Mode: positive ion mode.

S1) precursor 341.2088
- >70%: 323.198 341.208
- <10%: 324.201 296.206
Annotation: Best ion formula, uncertain: C20H30NaO3+. It comes off at 369 s.
Structure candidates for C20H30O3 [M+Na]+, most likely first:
- (Ent-7alpha)-7-Hydroxy-8(14),15-pimaradien-19-oic acid, C=CC1(C)C=C2C(O)CC3C(C)(C(=O)O)CCCC3(C)C2CC1 19%
- abieta-8,11,13-triene-7,15,18-triol, CC(C)(O)c1ccc2c(c1)C(O)CC1C(C)(CO)CCCC21C 4%
- something else 77%
Fragment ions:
- 323.198: C20H28NaO2+ (H2O lost)
- 341.208: precursor

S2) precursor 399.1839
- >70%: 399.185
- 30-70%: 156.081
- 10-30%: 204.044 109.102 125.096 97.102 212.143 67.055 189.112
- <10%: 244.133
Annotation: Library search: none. Formula: undetermined. Fragments with one fitting formula: 156.081 C11H10N+, 125.096 C8H13O+, 109.102 C8H13+, 97.102 C7H13+. It comes off at 369 s.

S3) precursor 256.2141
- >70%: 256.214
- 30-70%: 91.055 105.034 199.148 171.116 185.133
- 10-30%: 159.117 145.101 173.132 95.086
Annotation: The ion is C19H27+. What was isolated is the M+1 isotope of that ion. It comes off at 370 s.

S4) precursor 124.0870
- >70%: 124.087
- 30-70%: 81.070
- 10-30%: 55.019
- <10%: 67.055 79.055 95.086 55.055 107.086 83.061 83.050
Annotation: Ion C6H10N3+, likely [M+H]+ of C6H9N3; structure open. It comes off at 370 s.

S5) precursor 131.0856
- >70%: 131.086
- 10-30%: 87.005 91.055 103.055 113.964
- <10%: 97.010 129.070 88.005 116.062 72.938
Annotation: Best ion formula, uncertain: C10H11+. It comes off at 372 s.

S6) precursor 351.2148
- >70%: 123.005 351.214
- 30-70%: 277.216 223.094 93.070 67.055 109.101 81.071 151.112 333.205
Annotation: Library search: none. Formula candidates: C18H32NaO5+ (score 0.08, explains 59%). Mass differences fit H2O to 333.205, C2H2O3 to 277.216. Fragments with one fitting formula: 151.112 C10H15O+, 109.101 C8H13+, 93.070 C7H9+. It comes off at 373 s.

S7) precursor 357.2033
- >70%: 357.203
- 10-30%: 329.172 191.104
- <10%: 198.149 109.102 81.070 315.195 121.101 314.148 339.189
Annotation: Best ion formula, uncertain: C20H30NaO4+. A better scan would help confirm this. It comes off at 376 s.
Fragment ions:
- 81.070: C6H9+
- 109.102: C8H13+
- 121.101: C9H13+
- 191.104: C10H16NaO2+
- 329.172: C18H26NaO4+ (C2H4 lost)
- 357.203: precursor

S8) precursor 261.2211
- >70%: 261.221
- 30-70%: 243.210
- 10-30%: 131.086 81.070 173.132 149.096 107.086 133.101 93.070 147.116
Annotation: Tentatively the lipid FA 18:3 (C18H30O2, [M+H-H2O]+). It comes off at 376 s.
Fragment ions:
- 81.070: C6H9+
- 93.070: C7H9+
- 107.086: C8H11+
- 131.086: C10H11+
- 133.101: C10H13+
- 147.116: C11H15+
- 149.096: C10H13O+
- 173.132: C13H17+ (C5H12O lost)
- 243.210: C18H27+ (H2O lost)
- 261.221: precursor

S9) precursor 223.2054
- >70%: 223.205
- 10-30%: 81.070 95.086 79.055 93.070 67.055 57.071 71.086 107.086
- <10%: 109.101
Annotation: Ion C15H27O+, likely [M+H]+ of C15H26O; structure open. It comes off at 377 s.
Structure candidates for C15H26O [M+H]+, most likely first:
- nerolidol, C=CC(C)(O)CCC=C(C)CCC=C(C)C 11%
- Bisabolol, CC(C)=CCCC(C)(O)C1CC=C(C)CC1 9%
- something else 80%
Fragment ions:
- 57.071: C4H9+
- 67.055: C5H7+
- 71.086: C5H11+
- 79.055: C6H7+
- 81.070: C6H9+
- 93.070: C7H9+
- 95.086: C7H11+
- 107.086: C8H11+
- 109.101: C8H13+
- 223.205: precursor

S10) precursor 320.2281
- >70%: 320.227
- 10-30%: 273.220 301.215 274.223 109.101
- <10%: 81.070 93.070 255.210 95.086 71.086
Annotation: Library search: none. Formula: undetermined. Fragments with one fitting formula: 109.101 C8H13+, 95.086 C7H11+, 93.070 C7H9+, 81.070 C6H9+, 71.086 C5H11+. It comes off at 377 s.

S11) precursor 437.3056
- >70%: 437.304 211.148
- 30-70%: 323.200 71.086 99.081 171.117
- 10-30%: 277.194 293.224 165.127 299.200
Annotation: Best ion formula, uncertain: C29H41O3+. It comes off at 378 s.
Fragment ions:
- 71.086: C5H11+
- 99.081: C6H11O+
- 165.127: C11H17O+
- 171.117: C13H15+
- 211.148: C16H19+
- 299.200: C20H27O2+
- 437.304: precursor

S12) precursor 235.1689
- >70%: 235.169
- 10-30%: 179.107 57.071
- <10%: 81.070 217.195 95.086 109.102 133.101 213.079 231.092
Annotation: [M+H]+ of C15H22O2, probably 3,5-Ditert-butyl-4-hydroxybenzaldehyde, CC(C)(C)c1cc(C=O)cc(C(C)(C)C)c1O. It comes off at 378 s.
Structure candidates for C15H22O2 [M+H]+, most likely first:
- 3,5-Ditert-butyl-4-hydroxybenzaldehyde, CC(C)(C)c1cc(C=O)cc(C(C)(C)C)c1O 82%
- 3,5-Di-tert-butylsalicylaldehyde, CC(C)(C)c1cc(C=O)c(O)c(C(C)(C)C)c1 6%
- something else 12%
Fragment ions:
- 57.071: C4H9+ (*C(C)(C)C)
- 81.070: C6H9+
- 95.086: C7H11+
- 109.102: C8H13+
- 133.101: C10H13+
- 179.107: C11H15O2+ (*c1cc(C=O)cc(C(C)(C)C)c1O)
- 235.169: precursor

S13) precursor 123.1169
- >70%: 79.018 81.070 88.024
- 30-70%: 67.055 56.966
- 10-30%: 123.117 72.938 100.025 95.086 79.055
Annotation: The ion is C9H15+. It comes off at 380 s.

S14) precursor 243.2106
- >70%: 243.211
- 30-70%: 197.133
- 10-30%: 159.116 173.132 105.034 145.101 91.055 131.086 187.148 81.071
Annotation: Best ion formula, uncertain: C18H27+. It comes off at 381 s.
Fragment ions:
- 81.071: C6H9+
- 91.055: C7H7+
- 131.086: C10H11+
- 145.101: C11H13+ (C7H14 lost)
- 159.116: C12H15+ (C6H12 lost)
- 173.132: C13H17+ (C5H10 lost)
- 187.148: C14H19+ (C4H8 lost)
- 243.211: precursor

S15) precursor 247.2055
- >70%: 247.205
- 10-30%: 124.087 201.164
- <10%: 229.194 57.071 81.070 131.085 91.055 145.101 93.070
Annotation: The ion is C17H27O+. It comes off at 382 s.
Fragment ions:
- 57.071: C4H9+
- 81.070: C6H9+
- 91.055: C7H7+
- 93.070: C7H9+
- 131.085: C10H11+
- 145.101: C11H13+
- 201.164: C15H21+ (C2H6O lost)
- 247.205: precursor

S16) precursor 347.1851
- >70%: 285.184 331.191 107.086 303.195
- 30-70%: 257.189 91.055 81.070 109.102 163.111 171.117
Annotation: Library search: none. Formula: undetermined. Mass differences fit CO2 to 303.195. Fragments with one fitting formula: 171.117 C13H15+, 109.102 C8H13+, 107.086 C8H11+, 91.055 C7H7+, 81.070 C6H9+. It comes off at 386 s.

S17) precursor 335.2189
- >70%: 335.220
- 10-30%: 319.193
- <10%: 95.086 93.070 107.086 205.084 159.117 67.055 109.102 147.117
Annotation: Best ion formula, uncertain: C18H32NaO4+. A better scan would help confirm this. It comes off at 389 s.
Fragment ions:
- 67.055: C5H7+
- 93.070: C7H9+
- 95.086: C7H11+
- 107.086: C8H11+
- 109.102: C8H13+
- 147.117: C11H15+
- 159.117: C12H15+
- 205.084: C10H14NaO3+
- 335.220: precursor

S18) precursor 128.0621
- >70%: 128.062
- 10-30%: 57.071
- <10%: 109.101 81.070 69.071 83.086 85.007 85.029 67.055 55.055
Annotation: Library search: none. Formula: undetermined. It comes off at 390 s.

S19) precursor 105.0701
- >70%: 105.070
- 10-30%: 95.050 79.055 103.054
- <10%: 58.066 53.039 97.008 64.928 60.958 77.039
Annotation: The ion is C8H9+. It comes off at 395 s.

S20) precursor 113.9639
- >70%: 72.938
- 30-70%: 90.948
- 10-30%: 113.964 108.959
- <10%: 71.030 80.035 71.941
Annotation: Probably not a sample metabolite as such: iron adduct ion, FeC2H4NO+. It comes off at 398 s.

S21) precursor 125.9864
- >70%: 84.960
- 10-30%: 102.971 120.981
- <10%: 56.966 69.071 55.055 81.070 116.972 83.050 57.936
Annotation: Probably not a sample metabolite as such: calcium adduct ion, CaC3H4NO2+. It comes off at 400 s.

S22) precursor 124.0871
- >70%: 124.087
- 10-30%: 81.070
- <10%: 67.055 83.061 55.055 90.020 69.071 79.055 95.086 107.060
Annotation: Ion C6H10N3+, likely [M+H]+ of C6H9N3; structure open. It comes off at 401 s.

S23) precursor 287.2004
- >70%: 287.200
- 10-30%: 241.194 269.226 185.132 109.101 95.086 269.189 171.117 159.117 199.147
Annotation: The ion is C19H27O2+. It comes off at 403 s.
Fragment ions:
- 95.086: C7H11+
- 109.101: C8H13+
- 159.117: C12H15+
- 171.117: C13H15+
- 185.132: C14H17+
- 287.200: precursor

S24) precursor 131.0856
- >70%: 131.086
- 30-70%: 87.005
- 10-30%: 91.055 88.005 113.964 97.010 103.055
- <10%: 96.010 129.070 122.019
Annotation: Best ion formula, uncertain: C10H11+. It comes off at 404 s.

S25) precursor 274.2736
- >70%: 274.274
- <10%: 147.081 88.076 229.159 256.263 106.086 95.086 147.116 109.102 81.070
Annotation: Best ion formula, uncertain: C16H36NO2+. It comes off at 418 s.

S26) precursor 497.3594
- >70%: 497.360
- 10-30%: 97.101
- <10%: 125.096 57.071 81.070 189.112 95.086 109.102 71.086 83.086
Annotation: Best ion formula, uncertain: C30H50NaO4+. A better scan would help confirm this. It comes off at 419 s.
Structure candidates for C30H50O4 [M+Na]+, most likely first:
- CC(C)=CCCC(C)=CCCC(C)=CCCC=C(C)CCC=C(C)CCC=C(CO)C(O)(O)O 5%
- CC(C)=CCCC(C)=CC(O)CC(C)=CCCC1(C)C(CCCO)C(=C(C)C=O)CCC1(C)O 5%
- something else 90%
Fragment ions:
- 57.071: C4H9+
- 71.086: C5H11+
- 81.070: C6H9+
- 83.086: C6H11+
- 95.086: C7H11+
- 97.101: C7H13+
- 109.102: C8H13+
- 125.096: C8H13O+
- 189.112: C9H17O4+
- 497.360: precursor

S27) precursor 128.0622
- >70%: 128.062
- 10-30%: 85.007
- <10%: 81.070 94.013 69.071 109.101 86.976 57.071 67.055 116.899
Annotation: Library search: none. Formula: undetermined. It comes off at 421 s.

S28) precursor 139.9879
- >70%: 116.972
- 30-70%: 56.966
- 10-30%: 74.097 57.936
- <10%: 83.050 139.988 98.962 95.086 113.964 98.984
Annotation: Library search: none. Formula: undetermined. It comes off at 423 s.

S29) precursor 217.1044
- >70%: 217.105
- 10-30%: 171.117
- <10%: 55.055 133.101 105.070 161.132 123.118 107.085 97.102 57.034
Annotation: Likely inorganic or metal-containing ion. A better scan would help confirm this. It comes off at 425 s.

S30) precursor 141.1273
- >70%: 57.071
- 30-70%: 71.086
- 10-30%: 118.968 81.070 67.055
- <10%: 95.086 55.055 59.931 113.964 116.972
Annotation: The ion is C9H17O+. It comes off at 426 s.
Structure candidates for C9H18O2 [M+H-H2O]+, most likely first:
- Perlargonic acid, CCCCCCCCC(=O)O 30%
- something else 70%
Fragment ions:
- 55.055: C4H7+ (C5H10O lost)
- 57.071: C4H9+ (C5H8O lost)
- 67.055: C5H7+ (C4H10O lost)
- 71.086: C5H11+ (C4H6O lost)
- 81.070: C6H9+ (C3H8O lost)
- 95.086: C7H11+ (C2H6O lost)

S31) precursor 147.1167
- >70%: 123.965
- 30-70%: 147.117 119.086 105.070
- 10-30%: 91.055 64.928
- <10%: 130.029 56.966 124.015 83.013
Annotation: Best ion formula, uncertain: C11H15+. It comes off at 428 s.
Fragment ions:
- 91.055: C7H7+ (C4H8 lost)
- 105.070: C8H9+ (C3H6 lost)
- 119.086: C9H11+ (C2H4 lost)
- 147.117: precursor

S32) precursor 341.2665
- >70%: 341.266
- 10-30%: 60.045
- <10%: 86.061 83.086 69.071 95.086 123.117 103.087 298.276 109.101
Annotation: The ion is C18H38NaO4+. This ion alone may not settle the call. It comes off at 428 s.

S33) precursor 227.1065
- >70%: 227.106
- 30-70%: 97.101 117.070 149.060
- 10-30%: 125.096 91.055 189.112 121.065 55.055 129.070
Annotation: Ion C15H15O2+, likely [M+H]+ of C15H14O2; structure open. It comes off at 430 s.
Structure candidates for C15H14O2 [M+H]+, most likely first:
- Pinosylvin methyl ether, COc1cc(O)cc(C=Cc2ccccc2)c1 37%
- 2-methyl-2-phenyl-3H-1-benzofuran-5-ol, CC1(c2ccccc2)Cc2cc(O)ccc2O1 4%
- 4-[(1S)-1-phenylprop-2-enyl]benzene-1,3-diol, C=CC(c1ccccc1)c1ccc(O)cc1O 4%
- something else 55%
Fragment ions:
- 55.055: C4H7+
- 91.055: C7H7+
- 117.070: C9H9+
- 121.065: C8H9O+
- 129.070: C10H9+ (C5H6O2 lost)
- 149.060: C9H9O2+ (C6H6 lost)
- 227.106: precursor

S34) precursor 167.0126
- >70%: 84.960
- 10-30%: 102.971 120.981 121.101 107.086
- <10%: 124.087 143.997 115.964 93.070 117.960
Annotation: Likely inorganic or metal-containing ion. A better scan would help confirm this. It comes off at 430 s.

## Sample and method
Acquired on: Q Exactive
Sample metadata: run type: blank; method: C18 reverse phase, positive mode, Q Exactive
Title: ONR Primary - Stool and Plasma
Tags: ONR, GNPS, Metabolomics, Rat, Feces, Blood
